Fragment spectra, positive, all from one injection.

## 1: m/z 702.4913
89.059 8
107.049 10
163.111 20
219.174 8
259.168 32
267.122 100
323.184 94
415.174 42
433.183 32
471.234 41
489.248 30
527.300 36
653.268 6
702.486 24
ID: [M+NH4]+ of C41H64O8; a weak lead is COCC(COC)(COC(=O)CCc1cc(C(C)(C)C)c(O)c(C(C)(C)C)c1)COC(=O)CCc1cc(C(C)(C)C)c(O)c(C(C)(C)C)c1 or something close to it. (p = 0.51). RT 6.5 min.
Peak assignments: 702.486 precursor; 489.248 C27H37O8+; 433.183 C23H29O8+; 323.184 C18H27O5+; 267.122 C14H19O5+; 259.168 C17H23O2+; 219.174 C15H23O+; 163.111 C11H15O+; 107.049 C7H7O+

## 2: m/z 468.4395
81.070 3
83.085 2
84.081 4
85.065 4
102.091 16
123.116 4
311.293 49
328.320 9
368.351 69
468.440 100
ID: Likely CCCCCCCCCCCCCCCCCC(=O)OCCN1C(C)(C)CC(O)CC1(C)C or a close isomer (C29H57NO3, [M+H]+). Class: Fatty Acyls. (p = 0.71). RT 6.5 min.
Possible structures for C29H57NO3 [M+H]+ (probability): CCCCCCCCCCCCCCCCCC(=O)OCCN1C(C)(C)CC(O)CC1(C)C (71%); not listed (29%)
Peak assignments: 468.440 precursor; 368.351 C23H46NO2+; 328.320 C20H42NO2+; 311.293 C20H39O2+; 123.116 C9H15+; 102.091 C5H12NO+; 85.065 C5H9O+; 84.081 C5H10N+

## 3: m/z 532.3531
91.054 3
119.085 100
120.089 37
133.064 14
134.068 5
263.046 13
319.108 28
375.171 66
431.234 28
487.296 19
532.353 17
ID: Precursor loses C2H7N to 487.296. Small ions: 119.085 C9H11+. RT 6.5 min.

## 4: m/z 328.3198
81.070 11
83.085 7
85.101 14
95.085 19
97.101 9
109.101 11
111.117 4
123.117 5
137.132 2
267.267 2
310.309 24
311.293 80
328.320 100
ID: Likely NAE 18:0, CCCCCCCCCCCCCCCCCC(=O)NCCO or a close isomer (C20H41NO2, [M+H]+). (p = 0.82). RT 6.5 min.
Possible structures for C20H41NO2 [M+H]+ (probability): NAE 18:0, CCCCCCCCCCCCCCCCCC(=O)NCCO (82%); not listed (18%)
Peak assignments: 328.320 precursor; 311.293 C20H39O2+ loss of NH3; 310.309 C20H40NO+ loss of H2O; 123.117 C9H15+; 111.117 C8H15+; 109.101 C8H13+; 97.101 C7H13+; 95.085 C7H11+; 85.101 C6H13+; 83.085 C6H11+; 81.070 C6H9+

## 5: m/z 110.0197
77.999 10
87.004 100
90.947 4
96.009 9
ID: Probably not a sample metabolite as such: magnesium adduct ion, MgC2H4N3O+. (p = 0.92). RT 6.5 min.

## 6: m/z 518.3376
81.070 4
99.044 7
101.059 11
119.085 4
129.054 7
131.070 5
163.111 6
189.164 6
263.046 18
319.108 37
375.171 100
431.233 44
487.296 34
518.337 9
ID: Precursor loses CH5N to 487.296. Small ions: 163.111 C11H15O+, 131.070 C6H11O3+, 129.054 C6H9O3+, 101.059 C5H9O2+, 99.044 C5H7O2+. Ranked ion formulas (unconfirmed): C30H49NO4P+ 0.32. RT 6.6 min.

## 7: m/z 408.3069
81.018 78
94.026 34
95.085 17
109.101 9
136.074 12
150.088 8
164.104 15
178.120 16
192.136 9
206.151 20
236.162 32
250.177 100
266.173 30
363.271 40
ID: C22H43NNaO4+; most likely C22H43NO4 as [M+Na]+. No structure assigned. Another ion of the same compound would help confirm this. (p = 0.77). RT 6.6 min.
Peak assignments: 266.173 C13H25NNaO3+; 250.177 C13H25NNaO2+; 236.162 C12H23NNaO2+; 206.151 C11H21NNaO+; 192.136 C10H19NNaO+; 178.120 C9H17NNaO+; 164.104 C8H15NNaO+; 150.088 C7H13NNaO+; 136.074 C6H11NNaO+; 109.101 C8H13+; 95.085 C7H11+; 94.026 C3H5NNaO+; 81.018 CH5O4+

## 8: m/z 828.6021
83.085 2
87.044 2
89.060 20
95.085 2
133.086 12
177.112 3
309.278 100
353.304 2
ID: [M+NH4]+ of C42H82O14; a weak lead is CCCCCCCCC=CCCCCCCCC(=O)OCCOCCOCCOCCOCCOCCOCCOCCOCCOCCOCCOCCO or something close to it. (p = 0.68). RT 6.7 min.
Possible structures for C42H82O14 [M+NH4]+ (probability): CCCCCCCCC=CCCCCCCCC(=O)OCCOCCOCCOCCOCCOCCOCCOCCOCCOCCOCCOCCO (68%); not listed (32%)
Peak assignments: 309.278 C20H37O2+; 133.086 C6H13O3+; 89.060 C4H9O2+

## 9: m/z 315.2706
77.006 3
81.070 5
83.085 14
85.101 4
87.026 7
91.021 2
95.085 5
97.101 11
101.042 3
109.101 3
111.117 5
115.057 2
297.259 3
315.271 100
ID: C19H39OS+; most likely C19H38OS as [M+H]+. No structure assigned. (p = 0.77). RT 6.7 min.
Peak assignments: 315.271 precursor; 297.259 C19H37S+ loss of H2O; 115.057 C6H11S+; 111.117 C8H15+; 109.101 C8H13+; 101.042 C5H9S+; 97.101 C7H13+; 95.085 C7H11+; 91.021 C3H7OS+; 87.026 C4H7S+; 85.101 C6H13+; 83.085 C6H11+; 81.070 C6H9+; 77.006 C2H5OS+

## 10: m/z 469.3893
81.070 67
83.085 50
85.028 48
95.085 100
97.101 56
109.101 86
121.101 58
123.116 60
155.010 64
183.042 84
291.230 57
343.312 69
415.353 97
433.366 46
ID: Best ion formula, uncertain: C28H53O5+. A better scan would help confirm this. (p = 0.67). RT 6.7 min.
Peak assignments: 433.366 C28H49O3+ loss of 2 H2O; 123.116 C9H15+; 121.101 C9H13+; 109.101 C8H13+; 97.101 C7H13+; 95.085 C7H11+; 85.028 C4H5O2+; 83.085 C6H11+; 81.070 C6H9+

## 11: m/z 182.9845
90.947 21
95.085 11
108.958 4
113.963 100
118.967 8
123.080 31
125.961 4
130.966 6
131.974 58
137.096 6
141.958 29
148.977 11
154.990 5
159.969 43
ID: Probably not a sample metabolite as such: iron adduct ion, FeC5H7N2O2+. A better scan would help confirm this. (p = 0.91). RT 6.8 min.

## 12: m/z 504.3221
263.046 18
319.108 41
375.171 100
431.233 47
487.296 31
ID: Tentatively CC(C)(C)c1cc2c(c(C(C)(C)C)c1)OP(=O)(O)Oc1c(cc(C(C)(C)C)cc1C(C)(C)C)C2 (C29H43O4P, [M+NH4]+). (p = 0.63). RT 6.8 min.
Possible structures for C29H43O4P [M+NH4]+ (probability): CC(C)(C)c1cc2c(c(C(C)(C)C)c1)OP(=O)(O)Oc1c(cc(C(C)(C)C)cc1C(C)(C)C)C2 (63%); not listed (37%)
Peak assignments: 487.296 C29H44O4P+ loss of NH3; 431.233 C25H36O4P+ loss of C4H11N; 375.171 C21H28O4P+; 319.108 C17H20O4P+; 263.046 C13H12O4P+

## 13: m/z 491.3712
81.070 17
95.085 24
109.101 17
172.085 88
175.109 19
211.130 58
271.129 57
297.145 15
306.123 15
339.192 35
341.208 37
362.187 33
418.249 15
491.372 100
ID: Best ion formula, uncertain: C28H52NaO5+. A better scan would help confirm this. (p = 0.54). RT 6.8 min.
Peak assignments: 491.372 precursor; 211.130 C10H20NaO3+; 175.109 C10H16NaO+; 109.101 C8H13+; 95.085 C7H11+; 81.070 C6H9+

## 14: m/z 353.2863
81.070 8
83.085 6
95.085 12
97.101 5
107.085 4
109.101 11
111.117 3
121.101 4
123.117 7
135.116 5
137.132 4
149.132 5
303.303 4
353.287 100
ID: Small ions: 149.132 C11H17+, 137.132 C10H17+, 135.116 C10H15+, 123.117 C9H15+, 121.101 C9H13+, 111.117 C8H15+, 109.101 C8H13+, 107.085 C8H11+, 97.101 C7H13+, 95.085 C7H11+, 83.085 C6H11+, 81.070 C6H9+. Ranked ion formulas (unconfirmed): C22H41OS+ 0.41. RT 6.8 min.

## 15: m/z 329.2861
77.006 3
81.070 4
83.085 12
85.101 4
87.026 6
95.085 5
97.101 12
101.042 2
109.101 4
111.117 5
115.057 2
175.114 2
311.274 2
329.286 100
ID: C20H41OS+; most likely C20H40OS as [M+H]+. No structure assigned. (p = 0.75). RT 6.9 min.
Peak assignments: 329.286 precursor; 175.114 C9H19OS+; 115.057 C6H11S+; 111.117 C8H15+; 109.101 C8H13+; 101.042 C5H9S+; 97.101 C7H13+; 95.085 C7H11+; 87.026 C4H7S+; 85.101 C6H13+; 83.085 C6H11+; 81.070 C6H9+; 77.006 C2H5OS+

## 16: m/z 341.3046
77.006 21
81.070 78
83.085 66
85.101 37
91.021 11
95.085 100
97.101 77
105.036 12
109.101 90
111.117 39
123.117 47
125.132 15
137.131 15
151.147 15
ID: Tentatively the lipid MG 18:0 (C21H42O4, [M+H-H2O]+). (p = 0.59). RT 6.9 min.
Peak assignments: 151.147 C11H19+; 137.131 C10H17+; 125.132 C9H17+; 123.117 C9H15+; 111.117 C8H15+; 109.101 C8H13+; 97.101 C7H13+; 95.085 C7H11+; 85.101 C6H13+; 83.085 C6H11+; 81.070 C6H9+

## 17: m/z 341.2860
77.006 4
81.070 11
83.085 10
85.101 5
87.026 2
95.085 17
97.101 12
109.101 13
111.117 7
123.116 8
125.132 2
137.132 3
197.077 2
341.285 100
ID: Small ions: 137.132 C10H17+, 125.132 C9H17+, 123.116 C9H15+, 111.117 C8H15+, 109.101 C8H13+, 97.101 C7H13+, 95.085 C7H11+, 85.101 C6H13+, 83.085 C6H11+, 81.070 C6H9+. Ranked ion formulas (unconfirmed): C21H41OS+ 0.43. RT 6.9 min.

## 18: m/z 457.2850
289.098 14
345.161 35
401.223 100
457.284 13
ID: C28H42O3P+; most likely C28H41O3P as [M+H]+. No structure assigned. (p = 0.71). RT 7.0 min.
Possible structures for C28H41O3P [M+H]+ (probability): CC(C)(C)c1cc(C(C)(C)C)c2op(O)oc3c(C(C)(C)C)cc(C(C)(C)C)cc3c2c1 (27%); not listed (73%)
Peak assignments: 457.284 precursor; 401.223 C24H34O3P+ loss of C4H8; 345.161 C20H26O3P+; 289.098 C16H18O3P+

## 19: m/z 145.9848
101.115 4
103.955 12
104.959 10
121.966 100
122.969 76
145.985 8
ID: Likely inorganic or metal-containing ion. (p = 0.80). RT 7.0 min.

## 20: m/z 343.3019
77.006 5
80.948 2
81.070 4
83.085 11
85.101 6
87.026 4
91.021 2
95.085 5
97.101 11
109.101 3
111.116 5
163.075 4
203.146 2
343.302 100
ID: Ranked ion formulas (unconfirmed): C21H43OS+ 0.62. If right, neutral C21H42OS, [M+H]+. If C21H43OS+: fragment formulas: 203.146 C11H23OS+, 111.116 C8H15+, 109.101 C8H13+, 97.101 C7H13+, 95.085 C7H11+, 91.021 C3H7OS+, 87.026 C4H7S+, 85.101 C6H13+, 83.085 C6H11+, 81.070 C6H9+, 77.006 C2H5OS+. RT 7.1 min.

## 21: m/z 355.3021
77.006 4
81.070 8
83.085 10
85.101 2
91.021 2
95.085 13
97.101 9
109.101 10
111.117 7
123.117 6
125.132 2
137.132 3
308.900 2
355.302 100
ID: Small ions: 137.132 C10H17+, 125.132 C9H17+, 123.117 C9H15+, 111.117 C8H15+, 109.101 C8H13+, 97.101 C7H13+, 95.085 C7H11+, 85.101 C6H13+, 83.085 C6H11+, 81.070 C6H9+. Ranked ion formulas (unconfirmed): C22H43OS+ 0.30. RT 7.1 min.

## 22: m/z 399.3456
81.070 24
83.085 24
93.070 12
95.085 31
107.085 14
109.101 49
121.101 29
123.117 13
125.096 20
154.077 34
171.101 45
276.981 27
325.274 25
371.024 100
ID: C24H47O4+; most likely C24H46O4 as [M+H]+. No structure assigned. (p = 0.72). RT 7.1 min.
Possible structures for C24H46O4 [M+H]+ (probability): Dilauroyl peroxide, CCCCCCCCCCCC(=O)OOC(=O)CCCCCCCCCCC (8%); not listed (92%)
Peak assignments: 325.274 C20H37O3+ loss of C4H10O; 171.101 C9H15O3+; 125.096 C8H13O+; 123.117 C9H15+; 121.101 C9H13+; 109.101 C8H13+; 107.085 C8H11+; 95.085 C7H11+; 93.070 C7H9+; 83.085 C6H11+; 81.070 C6H9+

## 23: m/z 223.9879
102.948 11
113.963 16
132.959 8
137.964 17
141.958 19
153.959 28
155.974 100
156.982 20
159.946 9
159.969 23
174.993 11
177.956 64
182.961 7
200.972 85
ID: Likely inorganic or metal-containing ion. (p = 0.80). RT 7.1 min.

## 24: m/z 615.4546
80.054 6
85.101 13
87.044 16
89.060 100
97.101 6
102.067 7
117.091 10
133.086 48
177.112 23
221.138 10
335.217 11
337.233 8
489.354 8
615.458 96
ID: Best ion formula, uncertain: C36H64NaO6+. A better scan would help confirm this. (p = 0.62). RT 7.2 min.
Peak assignments: 615.458 precursor; 335.217 C18H32NaO4+; 117.091 C6H13O2+; 97.101 C7H13+; 87.044 C4H7O2+; 85.101 C6H13+

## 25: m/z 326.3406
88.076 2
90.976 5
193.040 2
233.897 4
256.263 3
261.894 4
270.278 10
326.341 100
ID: Best ion formula, uncertain: C21H44NO+. (p = 0.62). RT 7.2 min.
Peak assignments: 326.341 precursor; 270.278 C17H36NO+ loss of C4H8; 256.263 C16H34NO+ loss of C5H10; 88.076 C4H10NO+

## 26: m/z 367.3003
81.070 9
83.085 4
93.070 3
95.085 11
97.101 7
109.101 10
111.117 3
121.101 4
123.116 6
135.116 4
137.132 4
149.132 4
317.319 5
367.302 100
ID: Small ions: 149.132 C11H17+, 137.132 C10H17+, 135.116 C10H15+, 123.116 C9H15+, 121.101 C9H13+, 111.117 C8H15+, 109.101 C8H13+, 97.101 C7H13+, 95.085 C7H11+, 93.070 C7H9+, 83.085 C6H11+, 81.070 C6H9+. Ranked ion formulas (unconfirmed): C23H43OS+ 0.17. RT 7.2 min.

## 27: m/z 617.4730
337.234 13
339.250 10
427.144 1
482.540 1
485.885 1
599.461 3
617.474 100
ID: Best ion formula, uncertain: C36H66NaO6+. (p = 0.83). RT 7.3 min.
Peak assignments: 617.474 precursor; 599.461 C36H64NaO5+ loss of H2O; 339.250 C18H36NaO4+; 337.234 C18H34NaO4+

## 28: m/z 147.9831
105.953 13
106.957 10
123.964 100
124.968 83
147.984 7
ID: Likely inorganic or metal-containing ion. (p = 0.80). RT 7.3 min.

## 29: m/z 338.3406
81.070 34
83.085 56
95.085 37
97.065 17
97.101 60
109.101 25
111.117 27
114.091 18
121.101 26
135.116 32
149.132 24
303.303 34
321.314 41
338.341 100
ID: C22H44NO+; most likely C22H43NO as [M+H]+. No structure assigned. (p = 0.98). RT 7.3 min.
Peak assignments: 338.341 precursor; 321.314 C22H41O+ loss of NH3; 303.303 C22H39+ loss of H2O + NH3; 149.132 C11H17+; 135.116 C10H15+; 121.101 C9H13+; 114.091 C6H12NO+; 111.117 C8H15+; 109.101 C8H13+; 97.101 C7H13+; 97.065 C6H9O+; 95.085 C7H11+; 83.085 C6H11+; 81.070 C6H9+

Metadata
Organism: Homo sapiens
Acquired on: Q Exactive
Preparation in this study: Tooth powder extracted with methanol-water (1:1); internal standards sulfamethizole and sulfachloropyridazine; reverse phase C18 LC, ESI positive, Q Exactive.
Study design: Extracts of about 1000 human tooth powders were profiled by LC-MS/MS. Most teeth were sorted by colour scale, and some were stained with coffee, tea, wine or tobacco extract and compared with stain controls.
Material: tooth powder
Method: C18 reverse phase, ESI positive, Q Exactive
Extract: methanol-water (1:1)
Clinical group: no disease reported
Title: phase2 1000 teeth
